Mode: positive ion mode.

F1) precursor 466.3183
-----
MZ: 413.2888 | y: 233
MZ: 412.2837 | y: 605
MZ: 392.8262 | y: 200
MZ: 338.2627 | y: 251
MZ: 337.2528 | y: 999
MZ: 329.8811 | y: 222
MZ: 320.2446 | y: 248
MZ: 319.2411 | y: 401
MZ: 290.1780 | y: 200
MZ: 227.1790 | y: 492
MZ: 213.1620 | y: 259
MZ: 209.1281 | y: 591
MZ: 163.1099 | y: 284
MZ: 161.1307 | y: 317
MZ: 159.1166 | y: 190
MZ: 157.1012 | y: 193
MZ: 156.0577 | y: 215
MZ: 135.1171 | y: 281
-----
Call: Neutral losses: 3 H2O to 412.2837. Tentative composition C26H44NO6+. Class: Steroids and steroid derivatives. Retention 4.5 min.

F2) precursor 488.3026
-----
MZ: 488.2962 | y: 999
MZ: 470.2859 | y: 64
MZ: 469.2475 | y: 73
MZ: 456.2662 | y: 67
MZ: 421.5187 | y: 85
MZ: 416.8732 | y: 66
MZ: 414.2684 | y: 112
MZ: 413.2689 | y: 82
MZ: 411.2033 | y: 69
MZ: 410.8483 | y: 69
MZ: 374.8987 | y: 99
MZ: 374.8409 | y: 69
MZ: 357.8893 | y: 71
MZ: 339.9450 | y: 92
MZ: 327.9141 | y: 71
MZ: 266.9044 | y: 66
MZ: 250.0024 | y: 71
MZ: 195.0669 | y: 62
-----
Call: Neutral losses: H2O to 470.2859, C2H5NO2 to 413.2689. Tentative composition C26H43NNaO6+. Another ion of the same compound would help confirm this. Retention 4.7 min.

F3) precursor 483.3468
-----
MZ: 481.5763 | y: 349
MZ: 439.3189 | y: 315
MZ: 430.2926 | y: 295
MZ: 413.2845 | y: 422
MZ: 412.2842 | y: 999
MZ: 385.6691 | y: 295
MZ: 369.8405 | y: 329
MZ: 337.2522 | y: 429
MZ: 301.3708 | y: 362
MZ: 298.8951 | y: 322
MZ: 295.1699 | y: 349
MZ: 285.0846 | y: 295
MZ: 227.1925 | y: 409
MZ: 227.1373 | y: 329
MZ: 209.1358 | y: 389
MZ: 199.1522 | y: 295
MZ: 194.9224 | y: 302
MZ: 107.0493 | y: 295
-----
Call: Tentatively glycocholic acid, CC(CCC(=O)NCC(=O)O)C1CCC2C3C(O)CC4CC(O)CCC4(C)C3CC(O)C12C or a related isomer (C26H43NO6, [M+NH4]+). Much of the strong signal is not assigned to this ion. Retention 5.0 min.

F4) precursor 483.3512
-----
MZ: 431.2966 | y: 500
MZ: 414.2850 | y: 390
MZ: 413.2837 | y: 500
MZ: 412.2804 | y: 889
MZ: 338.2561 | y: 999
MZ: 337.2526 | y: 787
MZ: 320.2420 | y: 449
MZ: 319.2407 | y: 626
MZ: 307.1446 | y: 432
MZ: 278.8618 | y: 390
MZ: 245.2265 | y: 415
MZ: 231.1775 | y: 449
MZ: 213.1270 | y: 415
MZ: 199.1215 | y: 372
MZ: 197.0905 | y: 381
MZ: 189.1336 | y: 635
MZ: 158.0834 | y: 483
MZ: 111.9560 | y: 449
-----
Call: Tentatively glycocholic acid, CC(CCC(=O)NCC(=O)O)C1CCC2C3C(O)CC4CC(O)CCC4(C)C3CC(O)C12C or a related isomer (C26H43NO6, [M+NH4]+). A better scan would help confirm this. Retention 5.1 min.

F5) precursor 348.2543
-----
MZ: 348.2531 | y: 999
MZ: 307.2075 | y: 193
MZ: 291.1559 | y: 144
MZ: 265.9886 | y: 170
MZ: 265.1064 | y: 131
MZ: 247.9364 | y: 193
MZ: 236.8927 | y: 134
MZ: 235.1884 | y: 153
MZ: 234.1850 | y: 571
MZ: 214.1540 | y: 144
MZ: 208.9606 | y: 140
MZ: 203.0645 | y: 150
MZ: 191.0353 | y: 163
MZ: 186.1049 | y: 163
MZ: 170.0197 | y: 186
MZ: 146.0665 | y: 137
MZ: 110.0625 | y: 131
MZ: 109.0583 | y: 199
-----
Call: Tentative composition C21H34NO3+. Much of the strong signal is not assigned to this ion. Retention 5.7 min.

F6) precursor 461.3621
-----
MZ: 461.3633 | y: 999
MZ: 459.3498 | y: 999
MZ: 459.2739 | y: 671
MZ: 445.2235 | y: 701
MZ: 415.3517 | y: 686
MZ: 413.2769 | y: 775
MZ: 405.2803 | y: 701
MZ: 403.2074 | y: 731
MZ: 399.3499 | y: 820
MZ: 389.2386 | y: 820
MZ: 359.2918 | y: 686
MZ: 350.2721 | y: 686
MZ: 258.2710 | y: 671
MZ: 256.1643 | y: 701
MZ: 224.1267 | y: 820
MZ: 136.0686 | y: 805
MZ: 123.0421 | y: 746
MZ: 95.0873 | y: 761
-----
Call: Neutral losses: CH2O2 to 415.3517. Tentative composition C29H49O4+. Much of the strong signal is not assigned to this ion. Retention 8.4 min.

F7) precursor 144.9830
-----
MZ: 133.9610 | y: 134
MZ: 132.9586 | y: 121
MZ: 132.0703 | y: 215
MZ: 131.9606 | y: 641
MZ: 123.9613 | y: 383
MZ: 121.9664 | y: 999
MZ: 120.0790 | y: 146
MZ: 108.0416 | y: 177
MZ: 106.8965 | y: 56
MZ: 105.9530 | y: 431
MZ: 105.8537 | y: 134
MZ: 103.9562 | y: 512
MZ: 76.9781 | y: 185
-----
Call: Reads as inorganic or metal-containing ion. Retention 13.1 min.

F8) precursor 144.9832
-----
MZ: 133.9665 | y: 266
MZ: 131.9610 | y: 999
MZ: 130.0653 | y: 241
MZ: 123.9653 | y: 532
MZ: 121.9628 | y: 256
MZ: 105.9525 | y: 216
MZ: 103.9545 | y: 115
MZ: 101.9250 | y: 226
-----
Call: Reads as inorganic or metal-containing ion. A better scan would help confirm this. Retention 13.3 min.

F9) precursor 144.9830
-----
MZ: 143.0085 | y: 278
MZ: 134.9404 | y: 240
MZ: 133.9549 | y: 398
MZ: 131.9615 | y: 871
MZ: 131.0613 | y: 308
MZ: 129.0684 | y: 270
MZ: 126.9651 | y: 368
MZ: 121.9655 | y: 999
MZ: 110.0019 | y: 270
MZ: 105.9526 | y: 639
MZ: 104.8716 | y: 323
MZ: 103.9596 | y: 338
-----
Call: Reads as inorganic or metal-containing ion. A better scan would help confirm this. Retention 13.3 min.

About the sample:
The study covers: Acropora, Porites
Instrument: maXis
Preparation in this study: Tissue discs extracted in 70% methanol/30% water; Bruker maXis qTOF, water-acetonitrile gradient with 0.1% formic acid, 0.5 ml/min, positive mode data-dependent MS/MS.
Sample metadata: method: maXis qTOF positive mode
Project: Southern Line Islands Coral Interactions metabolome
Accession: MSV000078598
